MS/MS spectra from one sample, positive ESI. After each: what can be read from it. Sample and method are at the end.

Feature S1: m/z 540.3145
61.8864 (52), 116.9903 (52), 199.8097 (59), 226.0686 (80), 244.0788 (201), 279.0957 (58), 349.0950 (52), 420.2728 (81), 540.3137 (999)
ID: Tentative composition C26H47NNaO9+. Another ion of the same compound would help confirm this. Confidence 0.78. Retention time: 8.1 min.

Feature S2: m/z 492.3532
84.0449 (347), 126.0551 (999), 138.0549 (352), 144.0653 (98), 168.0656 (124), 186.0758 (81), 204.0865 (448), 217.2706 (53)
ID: Low-mass fragments fit 138.0549 C7H8NO2+, 126.0551 C6H8NO2+, 84.0449 C4H6NO+. Formula: undetermined. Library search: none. Retention time: 8.1 min.

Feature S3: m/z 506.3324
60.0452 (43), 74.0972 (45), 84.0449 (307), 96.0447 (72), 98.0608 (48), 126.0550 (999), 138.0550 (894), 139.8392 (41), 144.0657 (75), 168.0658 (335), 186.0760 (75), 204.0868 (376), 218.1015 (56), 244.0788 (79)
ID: Low-mass fragments fit 168.0658 C8H10NO3+, 138.0550 C7H8NO2+, 126.0550 C6H8NO2+. Formula: undetermined. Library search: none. Retention time: 8.1 min.

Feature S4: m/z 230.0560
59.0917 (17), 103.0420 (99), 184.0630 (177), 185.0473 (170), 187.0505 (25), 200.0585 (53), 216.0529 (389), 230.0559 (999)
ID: Ion C11H8N3O3+, likely [M+H]+ of C11H7N3O3; structure open. Retention time: 8.2 min.

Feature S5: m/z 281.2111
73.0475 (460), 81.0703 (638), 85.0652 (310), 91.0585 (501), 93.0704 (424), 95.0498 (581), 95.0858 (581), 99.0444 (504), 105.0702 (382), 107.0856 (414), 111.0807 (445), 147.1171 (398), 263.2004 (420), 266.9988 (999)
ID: Mass differences fit H2O to 263.2004. Main product ions: 99.0444 C5H7O2+, 95.0858 C7H11+, 95.0498 C6H7O+, 81.0703 C6H9+. Ion C17H29O3+, likely [M+H]+ of C17H28O3; structure open. Confidence 0.79. Retention time: 8.2 min.

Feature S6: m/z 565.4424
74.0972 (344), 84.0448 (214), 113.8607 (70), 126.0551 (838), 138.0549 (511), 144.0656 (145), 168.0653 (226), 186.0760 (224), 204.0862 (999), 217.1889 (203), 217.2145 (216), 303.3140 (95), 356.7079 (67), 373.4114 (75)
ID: Low-mass fragments fit 138.0549 C7H8NO2+, 126.0551 C6H8NO2+, 84.0448 C4H6NO+. Formula: undetermined. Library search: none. Retention time: 8.2 min.

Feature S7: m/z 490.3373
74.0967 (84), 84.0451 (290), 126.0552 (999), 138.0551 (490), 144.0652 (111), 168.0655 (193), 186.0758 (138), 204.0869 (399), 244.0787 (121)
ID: Tentative composition C25H48NO8+. Another ion of the same compound would help confirm this. Confidence 0.80. Retention time: 8.3 min.

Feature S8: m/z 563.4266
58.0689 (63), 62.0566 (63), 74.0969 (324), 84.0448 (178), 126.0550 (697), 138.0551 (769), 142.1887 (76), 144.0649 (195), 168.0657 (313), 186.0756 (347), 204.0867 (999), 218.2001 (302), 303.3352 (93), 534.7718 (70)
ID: Low-mass fragments fit 138.0551 C7H8NO2+, 126.0550 C6H8NO2+, 74.0969 C4H12N+. Formula: undetermined. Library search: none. Retention time: 8.3 min.

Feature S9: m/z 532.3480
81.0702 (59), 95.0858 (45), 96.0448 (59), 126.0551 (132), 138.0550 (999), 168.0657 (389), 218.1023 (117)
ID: Tentative composition C27H50NO9+. Confidence 0.73. Retention time: 8.3 min.

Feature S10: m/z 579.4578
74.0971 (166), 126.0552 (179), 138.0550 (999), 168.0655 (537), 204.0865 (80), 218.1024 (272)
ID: Low-mass fragments fit 168.0655 C8H10NO3+, 138.0550 C7H8NO2+, 126.0552 C6H8NO2+. Formula: undetermined. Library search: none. Retention time: 8.4 min.

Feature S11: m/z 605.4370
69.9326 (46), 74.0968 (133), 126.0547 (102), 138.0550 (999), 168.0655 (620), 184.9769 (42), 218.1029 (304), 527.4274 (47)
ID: Low-mass fragments fit 168.0655 C8H10NO3+, 138.0550 C7H8NO2+, 74.0968 C4H12N+. Formula: undetermined. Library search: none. Retention time: 8.4 min.

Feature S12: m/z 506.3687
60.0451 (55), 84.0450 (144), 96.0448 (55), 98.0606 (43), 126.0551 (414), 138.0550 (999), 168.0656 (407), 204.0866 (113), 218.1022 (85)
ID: Low-mass fragments fit 168.0656 C8H10NO3+, 138.0550 C7H8NO2+, 126.0551 C6H8NO2+. Formula: undetermined. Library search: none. Retention time: 8.4 min.

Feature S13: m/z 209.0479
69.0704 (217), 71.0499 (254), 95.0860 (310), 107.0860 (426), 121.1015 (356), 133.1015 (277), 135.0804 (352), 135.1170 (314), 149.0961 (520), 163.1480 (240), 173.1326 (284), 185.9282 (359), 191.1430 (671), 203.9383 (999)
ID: Reads as inorganic or metal-containing ion. This scan alone may not settle the call. Confidence 0.78. Retention time: 8.4 min.

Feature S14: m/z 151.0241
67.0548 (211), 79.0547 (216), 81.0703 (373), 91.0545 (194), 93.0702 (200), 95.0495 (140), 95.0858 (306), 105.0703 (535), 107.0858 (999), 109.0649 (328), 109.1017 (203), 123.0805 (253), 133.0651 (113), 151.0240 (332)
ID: Formula: undetermined. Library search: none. Retention time: 8.4 min.

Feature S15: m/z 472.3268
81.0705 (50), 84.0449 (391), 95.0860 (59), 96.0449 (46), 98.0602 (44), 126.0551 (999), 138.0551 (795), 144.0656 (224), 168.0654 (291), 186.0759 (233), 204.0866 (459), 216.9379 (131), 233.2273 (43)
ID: Tentative composition C25H46NO7+. Confidence 0.82. Retention time: 8.4 min.

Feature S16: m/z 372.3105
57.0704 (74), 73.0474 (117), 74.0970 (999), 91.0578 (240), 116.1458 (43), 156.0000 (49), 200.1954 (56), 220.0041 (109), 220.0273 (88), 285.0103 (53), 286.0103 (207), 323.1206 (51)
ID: Low-mass fragments fit 74.0970 C4H12N+, 57.0704 C4H9+. Candidate ion formulas, none certain: C21H42NO4+ 0.34. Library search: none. Retention time: 8.5 min.

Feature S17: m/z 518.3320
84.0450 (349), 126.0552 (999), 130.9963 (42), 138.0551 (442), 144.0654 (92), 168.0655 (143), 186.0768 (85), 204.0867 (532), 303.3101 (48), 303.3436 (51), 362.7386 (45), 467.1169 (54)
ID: Peaks explained: 204.0867 C8H14NO5+, 168.0655 C8H10NO3+, 144.0654 C6H10NO3+, 138.0551 C7H8NO2+, 126.0552 C6H8NO2+, 84.0450 C4H6NO+. Ion C26H48NO9+, likely [M+H]+ of C26H47NO9; structure open. Class: Organooxygen compounds. Confidence 0.90. Retention time: 8.5 min.

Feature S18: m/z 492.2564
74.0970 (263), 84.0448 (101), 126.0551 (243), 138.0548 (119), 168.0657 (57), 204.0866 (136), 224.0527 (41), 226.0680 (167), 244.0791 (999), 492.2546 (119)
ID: Fragment formulas: 244.0791 C8H15NNaO6+, 204.0866 C8H14NO5+, 126.0551 C6H8NO2+, 74.0970 C4H12N+. Tentative composition C24H39NNaO8+. Class: Organooxygen compounds. Confidence 0.65. Retention time: 8.5 min.

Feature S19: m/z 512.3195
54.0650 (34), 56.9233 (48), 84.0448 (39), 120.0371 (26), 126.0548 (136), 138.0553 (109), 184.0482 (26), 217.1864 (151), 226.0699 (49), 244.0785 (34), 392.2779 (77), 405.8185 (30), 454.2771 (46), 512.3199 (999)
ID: Low-mass fragments fit 138.0553 C7H8NO2+, 126.0548 C6H8NO2+, 84.0448 C4H6NO+. Formula: undetermined. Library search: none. Retention time: 8.6 min.

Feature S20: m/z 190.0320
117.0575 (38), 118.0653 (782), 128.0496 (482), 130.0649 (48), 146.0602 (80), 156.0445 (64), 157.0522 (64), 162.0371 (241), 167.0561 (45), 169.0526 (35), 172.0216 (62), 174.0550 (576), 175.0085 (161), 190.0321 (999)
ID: Mass differences fit CO to 162.0371. Ion C10H8NOS+, likely [M+H]+ of C10H7NOS; structure open. Confidence 0.81. Retention time: 8.6 min.

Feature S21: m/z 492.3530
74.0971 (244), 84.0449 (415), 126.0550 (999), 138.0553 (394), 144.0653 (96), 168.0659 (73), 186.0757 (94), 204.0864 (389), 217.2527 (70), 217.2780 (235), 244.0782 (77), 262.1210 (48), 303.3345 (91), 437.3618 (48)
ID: Low-mass fragments fit 138.0553 C7H8NO2+, 126.0550 C6H8NO2+, 84.0449 C4H6NO+. Formula: undetermined. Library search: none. Retention time: 8.7 min.

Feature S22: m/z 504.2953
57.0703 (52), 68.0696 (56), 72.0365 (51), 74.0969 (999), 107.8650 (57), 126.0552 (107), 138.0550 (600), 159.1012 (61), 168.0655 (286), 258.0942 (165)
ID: Candidate ion formulas, none certain: C28H42NO7+ 0.73. Under C28H42NO7+: fragment formulas: 168.0655 C8H10NO3+, 159.1012 C8H15O3+, 57.0703 C4H9+. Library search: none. Retention time: 8.8 min.

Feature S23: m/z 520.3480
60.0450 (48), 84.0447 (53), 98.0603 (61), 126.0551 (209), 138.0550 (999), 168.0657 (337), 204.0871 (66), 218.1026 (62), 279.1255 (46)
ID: Fragments: 168.0657 C8H10NO3+, 138.0550 C7H8NO2+, 126.0551 C6H8NO2+. Tentative composition C26H50NO9+. Confidence 0.51. Retention time: 8.8 min.

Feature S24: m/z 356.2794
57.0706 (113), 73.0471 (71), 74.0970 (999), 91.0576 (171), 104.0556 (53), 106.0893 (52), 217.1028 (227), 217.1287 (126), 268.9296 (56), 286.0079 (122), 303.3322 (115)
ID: Tentative composition C20H38NO4+. Another ion of the same compound would help confirm this. Confidence 0.60. Retention time: 8.9 min.

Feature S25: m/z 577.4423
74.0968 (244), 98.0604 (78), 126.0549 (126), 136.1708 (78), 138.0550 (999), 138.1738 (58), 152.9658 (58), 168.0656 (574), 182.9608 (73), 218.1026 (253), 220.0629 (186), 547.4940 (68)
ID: Low-mass fragments fit 168.0656 C8H10NO3+, 138.0550 C7H8NO2+, 74.0968 C4H12N+. Formula: undetermined. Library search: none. Retention time: 8.9 min.

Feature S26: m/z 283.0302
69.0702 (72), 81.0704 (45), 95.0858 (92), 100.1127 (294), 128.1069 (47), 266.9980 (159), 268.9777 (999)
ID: Low-mass fragments fit 69.0702 C5H9+. Formula: undetermined. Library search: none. Retention time: 9.0 min.

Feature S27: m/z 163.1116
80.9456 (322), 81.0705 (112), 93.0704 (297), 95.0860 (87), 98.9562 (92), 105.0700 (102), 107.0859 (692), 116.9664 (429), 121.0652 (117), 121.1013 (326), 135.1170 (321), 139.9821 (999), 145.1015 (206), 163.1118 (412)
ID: Mass differences fit H2O to 145.1015, CO to 135.1170, C2H2O to 121.1013, C3H6 to 121.0652. Main product ions: 135.1170 C10H15+, 121.1013 C9H13+, 107.0859 C8H11+, 93.0704 C7H9+. Tentative composition C11H15O+. Confidence 0.84. Retention time: 9.0 min.

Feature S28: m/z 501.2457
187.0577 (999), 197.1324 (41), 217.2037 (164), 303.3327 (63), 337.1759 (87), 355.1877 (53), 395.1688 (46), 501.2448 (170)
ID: Main product ions: 395.1688 C18H28NaO8+, 355.1877 C20H28NaO4+, 197.1324 C15H17+, 187.0577 C6H12NaO5+. Tentative composition C26H38NaO8+. Confidence 0.75. Retention time: 9.0 min.

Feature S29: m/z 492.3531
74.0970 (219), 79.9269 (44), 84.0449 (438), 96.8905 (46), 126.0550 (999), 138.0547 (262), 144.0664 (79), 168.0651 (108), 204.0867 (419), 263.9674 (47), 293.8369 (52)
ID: Candidate ion formulas, none certain: C25H50NO8+ 0.87. Under C25H50NO8+: fragment formulas: 204.0867 C8H14NO5+, 168.0651 C8H10NO3+. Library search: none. Retention time: 9.1 min.

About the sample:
Species: Calothrix sp. PCC 6303
Acquired on: Q Exactive HF
Study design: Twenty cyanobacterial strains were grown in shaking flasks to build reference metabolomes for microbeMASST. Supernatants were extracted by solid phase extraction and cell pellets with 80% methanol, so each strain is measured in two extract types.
This injection: material: culture supernatant; setting: shaking flask culture; extract: solid phase extraction
Dataset: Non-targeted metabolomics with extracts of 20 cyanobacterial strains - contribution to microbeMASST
